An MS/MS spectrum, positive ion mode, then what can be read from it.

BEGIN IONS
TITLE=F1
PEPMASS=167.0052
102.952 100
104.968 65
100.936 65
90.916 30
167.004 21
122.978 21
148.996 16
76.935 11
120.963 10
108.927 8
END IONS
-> Reads as inorganic or metal-containing ion. RT 36 s.

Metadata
Species: Kyphosus vaigiensis
Acquired on: maXis
Preparation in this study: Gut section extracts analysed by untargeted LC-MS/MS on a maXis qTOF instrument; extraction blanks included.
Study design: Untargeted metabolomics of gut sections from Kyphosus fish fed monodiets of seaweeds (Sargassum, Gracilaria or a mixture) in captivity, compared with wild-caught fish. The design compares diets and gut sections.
Sample: treatment: Sargassum diet; setting: farmed; material: hindgut
Project: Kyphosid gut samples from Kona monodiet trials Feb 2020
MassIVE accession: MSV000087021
